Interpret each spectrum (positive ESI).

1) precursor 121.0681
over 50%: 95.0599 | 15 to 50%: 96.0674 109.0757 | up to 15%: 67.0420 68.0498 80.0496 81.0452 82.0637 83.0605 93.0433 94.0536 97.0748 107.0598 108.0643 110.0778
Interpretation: Unassigned. tR 13 s.

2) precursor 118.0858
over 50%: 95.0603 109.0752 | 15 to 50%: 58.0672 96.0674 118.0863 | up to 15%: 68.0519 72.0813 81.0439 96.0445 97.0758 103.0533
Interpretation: Fragments with one fitting formula: 72.0813 C4H10N+. tR 16 s.

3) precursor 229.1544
over 50%: 110.0708 142.0854 [C7H12NO2+ (loss of C4H9NO)] 229.1544 [C11H21N2O3+ precursor] | 15 to 50%: 118.0857 [C5H12NO2+] 156.0762 | up to 15%: 68.0508 70.0655 [C4H8N+ pyrrolinium (proline/pyrrolidine immonium)] 83.0601 [C4H7N2+] 84.0807 93.0444 [C5H5N2+] 95.0596 [C5H7N2+] 96.0805 [C6H10N+] 98.0607 111.0748 114.0561 114.0914 116.0716 119.0889 121.0780 122.0712 124.0760 126.0912 143.0902 146.0683 149.0688 157.0801 164.0807 167.0833 170.0791 181.1078
Interpretation: [M]+ of C11H21N2O3, probably Tmap, CC(C(=O)N1CCCC1C(=O)[O-])[N+](C)(C)C. Estimated probability 0.77. tR 16 s.
Structure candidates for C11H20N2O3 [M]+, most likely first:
  Tmap, CC(C(=O)N1CCCC1C(=O)[O-])[N+](C)(C)C: 0.77
  other: 0.23

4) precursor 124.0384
over 50%: 124.0384 [C6H6NO2+ precursor] | 15 to 50%: 78.0339 [C5H4N+ (loss of CH2O2)] 80.0493 [C5H6N+ (loss of CO2)] 96.0435 [C5H6NO+ (loss of CO)] | up to 15%: 111.0311 [C5H5NO2+•] 112.0329
Interpretation: [M+H]+ of C6H5NO2, probably nicotinic acid, O=C(O)c1cccnc1. Estimated probability 0.74. tR 19 s.
Structure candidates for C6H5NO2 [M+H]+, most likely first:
  nicotinic acid, O=C(O)c1cccnc1: 0.74
  3,4-didehydro-1,2-dihydropyridine-6-carboxylic acid, O=C(O)C1=CC#CCN1: 0.05
  1,4-dihydrofuro[3,4-b]pyrrol-6-one, O=C1OCc2cc[nH]c21: 0.04
  other: 0.17

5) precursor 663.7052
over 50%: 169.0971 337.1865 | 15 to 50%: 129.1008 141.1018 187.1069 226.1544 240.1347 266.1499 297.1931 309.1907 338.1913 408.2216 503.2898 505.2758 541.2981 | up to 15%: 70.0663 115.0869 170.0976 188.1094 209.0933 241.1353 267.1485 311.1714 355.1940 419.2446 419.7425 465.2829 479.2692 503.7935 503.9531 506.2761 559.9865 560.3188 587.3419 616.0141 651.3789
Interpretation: Fragments with one fitting formula: 141.1018 C7H13N2O+, 115.0869 C5H11N2O+. tR 194 s.

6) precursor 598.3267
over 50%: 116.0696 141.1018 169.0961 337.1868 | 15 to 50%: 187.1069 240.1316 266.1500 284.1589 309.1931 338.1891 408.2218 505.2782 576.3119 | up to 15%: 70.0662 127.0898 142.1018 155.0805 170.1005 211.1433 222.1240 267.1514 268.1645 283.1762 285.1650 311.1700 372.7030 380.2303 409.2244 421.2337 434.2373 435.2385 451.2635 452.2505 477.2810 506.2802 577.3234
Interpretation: Fragments with one fitting formula: 141.1018 C7H13N2O+, 116.0696 C5H10NO2+. tR 206 s.

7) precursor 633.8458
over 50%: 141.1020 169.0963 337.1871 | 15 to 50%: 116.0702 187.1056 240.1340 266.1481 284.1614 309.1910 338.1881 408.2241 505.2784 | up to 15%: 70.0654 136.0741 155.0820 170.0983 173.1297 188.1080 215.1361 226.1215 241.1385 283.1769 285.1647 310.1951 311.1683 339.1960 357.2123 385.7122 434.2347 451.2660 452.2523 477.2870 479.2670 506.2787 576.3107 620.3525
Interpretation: Fragments with one fitting formula: 141.1020 C7H13N2O+, 116.0702 C5H10NO2+, 70.0654 C4H8N+. tR 207 s.

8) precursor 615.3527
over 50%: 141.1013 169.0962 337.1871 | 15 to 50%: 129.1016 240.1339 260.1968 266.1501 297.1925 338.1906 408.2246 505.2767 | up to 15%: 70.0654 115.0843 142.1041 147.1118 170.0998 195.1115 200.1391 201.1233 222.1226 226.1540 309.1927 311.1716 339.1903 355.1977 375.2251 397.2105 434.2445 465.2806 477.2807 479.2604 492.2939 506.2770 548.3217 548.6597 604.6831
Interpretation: Fragments with one fitting formula: 147.1118 C6H15N2O2+, 70.0654 C4H8N+. tR 212 s.

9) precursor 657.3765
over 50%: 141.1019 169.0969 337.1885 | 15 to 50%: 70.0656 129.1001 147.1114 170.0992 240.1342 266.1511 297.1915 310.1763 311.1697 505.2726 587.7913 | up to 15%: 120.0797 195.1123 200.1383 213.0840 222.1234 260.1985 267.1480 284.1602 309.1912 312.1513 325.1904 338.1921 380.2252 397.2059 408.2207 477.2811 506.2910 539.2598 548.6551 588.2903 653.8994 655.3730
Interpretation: Fragments with one fitting formula: 147.1114 C6H15N2O2+, 141.1019 C7H13N2O+, 120.0797 C8H10N+, 70.0656 C4H8N+. tR 215 s.

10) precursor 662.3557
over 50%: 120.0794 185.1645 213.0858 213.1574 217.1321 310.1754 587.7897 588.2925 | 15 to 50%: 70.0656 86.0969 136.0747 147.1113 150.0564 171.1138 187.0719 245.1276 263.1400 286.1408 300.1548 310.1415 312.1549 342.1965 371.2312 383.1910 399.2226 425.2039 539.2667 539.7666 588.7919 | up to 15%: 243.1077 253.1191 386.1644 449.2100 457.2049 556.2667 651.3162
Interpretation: Fragments with one fitting formula: 147.1113 C6H15N2O2+, 120.0794 C8H10N+, 86.0969 C5H12N+, 70.0656 C4H8N+. tR 234 s.

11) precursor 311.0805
over 50%: 156.0760 [C6H10N3O2+ from *Nc1cc(OC)nc(OC)n1] | 15 to 50%: 108.0437 [C6H6NO+] 156.0108 [C6H6NO2S+ from *S(=O)(=O)c1ccc(N)cc1] | up to 15%: 80.0492 92.0492 [C6H6N+ from *c1ccc(N)cc1] 93.0539 99.0546 109.0463 110.0594 124.0495 126.0655 127.0489 [C5H7N2O2+] 141.0523 154.0606 [C6H8N3O2+ from *Nc1cc(OC)nc(OC)n1] 155.0681 157.0127 157.0484 157.0783 158.0070 173.0581 218.0225 [C6H8N3O4S+ from *S(=O)(=O)Nc1cc(OC)nc(OC)n1] 230.0789 245.1033 [C12H13N4O2+ (loss of H2O2S)] 246.1044 311.0801 [C12H15N4O4S+ precursor]
Interpretation: [M+H]+ of C12H14N4O4S, probably Sulfadimethoxine, COc1cc(NS(=O)(=O)c2ccc(N)cc2)nc(OC)n1. Class: Benzene and substituted derivatives. Estimated probability 0.79. tR 261 s.
Structure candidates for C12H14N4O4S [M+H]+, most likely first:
  Sulfadimethoxine, COc1cc(NS(=O)(=O)c2ccc(N)cc2)nc(OC)n1: 0.79
  sulphamoprine, COc1cc(OC)nc(NS(=O)(=O)c2ccc(N)cc2)n1: 0.09
  Sulfadoxine, COc1ncnc(NS(=O)(=O)c2ccc(N)cc2)c1OC: 0.05
  other: 0.07

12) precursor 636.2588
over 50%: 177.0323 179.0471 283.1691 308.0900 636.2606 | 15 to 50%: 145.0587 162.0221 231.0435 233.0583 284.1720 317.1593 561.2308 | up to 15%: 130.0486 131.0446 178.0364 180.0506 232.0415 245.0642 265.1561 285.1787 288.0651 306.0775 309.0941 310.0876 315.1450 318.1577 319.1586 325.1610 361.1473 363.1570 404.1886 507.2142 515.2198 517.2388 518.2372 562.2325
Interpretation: Losses from the precursor: C5H7NO3 to 507.2142. Fragments with one fitting formula: 130.0486 C5H8NO3+. tR 295 s.

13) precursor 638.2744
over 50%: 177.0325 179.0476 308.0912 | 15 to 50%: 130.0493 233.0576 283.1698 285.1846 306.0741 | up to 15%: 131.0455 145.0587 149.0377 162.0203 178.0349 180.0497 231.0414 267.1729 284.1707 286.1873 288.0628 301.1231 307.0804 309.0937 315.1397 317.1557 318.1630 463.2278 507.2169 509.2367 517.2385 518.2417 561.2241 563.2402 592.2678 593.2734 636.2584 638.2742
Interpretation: Losses from the precursor: CH2O2 to 592.2678. Fragments with one fitting formula: 130.0493 C5H8NO3+. tR 297 s.

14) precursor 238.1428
over 50%: 178.1220 [C11H16NO+ (loss of C2H4O2)] | 15 to 50%: 136.1113 [C9H14N+] 148.0763 | up to 15%: 91.0536 94.0646 [C6H8N+] 95.0867 107.0709 108.0786 109.0632 119.0838 121.0875 137.0963 [C9H13O+] 139.0730 149.0814 150.1253 179.1264 238.1422 [C13H20NO3+ precursor]
Interpretation: Likely formula C13H19NO3 ([M+H]+, ion C13H20NO3+). Estimated probability 0.86. tR 323 s.

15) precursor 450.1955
over 50%: 266.0478 [C12H12NO4S+] 290.1203 [C16H20NO2S+] 292.0630 [C14H14NO4S+] 362.1414 [C19H24NO4S+ (loss of C4H8O2)] 408.1461 [C20H26NO6S+ (loss of C3H6)] | 15 to 50%: 240.0326 [C10H10NO4S+] 280.0628 [C13H14NO4S+] 336.1269 363.1461 | up to 15%: 194.0267 [C9H8NO2S+] 196.0429 220.0434 244.1159 [C11H18NO5+] 248.0774 267.0504 268.0489 272.1096 [C16H18NOS+] 273.0953 281.0675 291.1241 292.1018 293.0693 294.0751 306.0786 [C15H16NO4S+] 316.1383 317.1353 318.1162 337.1304 344.1316 [C19H22NO3S+] 345.1332 361.1326 [C19H23NO4S+•] 364.1388 372.1257 [C20H22NO4S+ (loss of C3H10O2)] 388.1950 390.1381 409.1477
Interpretation: Ion formula probably C23H32NO6S+. Estimated probability 0.75. tR 354 s.

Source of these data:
Source given for the study: food metagenome
Instrument: maXis
Preparation in this study: Ethanol-water (19:1) extraction using FoodOmics protocol; sulfadimethoxine internal standard; C18 reverse-phase UHPLC; Bruker maXis Impact HD, ESI positive, MS and MS/MS.
Sample: strain: Kroger brand; method: C18 RP-UHPLC, positive ESI, maXis Impact; extract: ethanol-water (19:1); material: ground meat
Project: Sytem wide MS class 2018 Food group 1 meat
